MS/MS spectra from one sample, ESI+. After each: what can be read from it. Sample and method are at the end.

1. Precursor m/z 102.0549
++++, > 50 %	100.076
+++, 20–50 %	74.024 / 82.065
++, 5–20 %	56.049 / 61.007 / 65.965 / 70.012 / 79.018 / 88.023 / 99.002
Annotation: The ion is C4H8NO2+. Possibly formed in the source. Some main peaks are unassigned, so the spectrum may be mixed. Eluted at 7.5 min.

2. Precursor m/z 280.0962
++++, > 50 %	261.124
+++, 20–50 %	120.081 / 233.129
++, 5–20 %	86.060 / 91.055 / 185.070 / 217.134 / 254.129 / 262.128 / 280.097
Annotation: Low-mass fragments fit 120.081 C8H10N+, 91.055 C7H7+, 86.060 C4H8NO+. Formula: undetermined. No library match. Eluted at 7.8 min.

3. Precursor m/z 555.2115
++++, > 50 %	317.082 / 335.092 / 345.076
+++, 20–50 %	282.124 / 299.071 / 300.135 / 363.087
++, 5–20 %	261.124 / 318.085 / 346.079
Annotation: Formula candidates: C24H35N4O9S+, score 0.08. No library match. Eluted at 7.9 min.

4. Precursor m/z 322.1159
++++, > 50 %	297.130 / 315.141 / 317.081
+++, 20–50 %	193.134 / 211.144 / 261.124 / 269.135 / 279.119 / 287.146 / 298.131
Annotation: The ion is C16H17N3NaO3+. Another ion of the same compound would help confirm this. Some main peaks are unassigned, so the spectrum may be mixed. Eluted at 7.9 min.

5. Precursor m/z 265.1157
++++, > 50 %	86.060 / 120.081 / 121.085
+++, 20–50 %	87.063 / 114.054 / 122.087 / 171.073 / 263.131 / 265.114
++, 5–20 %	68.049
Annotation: Low-mass fragments fit 120.081 C8H10N+, 86.060 C4H8NO+, 68.049 C4H6N+. Formula: undetermined. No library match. Eluted at 7.9 min.

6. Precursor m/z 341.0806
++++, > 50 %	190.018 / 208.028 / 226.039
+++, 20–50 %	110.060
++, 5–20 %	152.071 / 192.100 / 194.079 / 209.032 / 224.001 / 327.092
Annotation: Low-mass fragments fit 152.071 C8H10NO2+, 110.060 C6H8NO+. Formula: undetermined. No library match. Eluted at 8.1 min.

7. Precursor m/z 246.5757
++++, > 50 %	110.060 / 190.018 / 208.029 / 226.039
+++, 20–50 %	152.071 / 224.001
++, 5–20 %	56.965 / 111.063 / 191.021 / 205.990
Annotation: Formula: undetermined. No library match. Eluted at 8.1 min.

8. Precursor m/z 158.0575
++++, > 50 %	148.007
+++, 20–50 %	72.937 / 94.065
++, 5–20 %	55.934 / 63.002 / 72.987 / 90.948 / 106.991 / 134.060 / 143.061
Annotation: The ion is C8H9NNaO+. Another ion of the same compound would help confirm this. Some main peaks are unassigned, so the spectrum may be mixed. Eluted at 8.2 min.

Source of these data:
Species: Pseudomonas aurantiaca
MS platform: maXis
Preparation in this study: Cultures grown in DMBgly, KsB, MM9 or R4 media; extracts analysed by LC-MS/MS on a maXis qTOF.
Run details: medium: KsB; strain: PB-St2
Study: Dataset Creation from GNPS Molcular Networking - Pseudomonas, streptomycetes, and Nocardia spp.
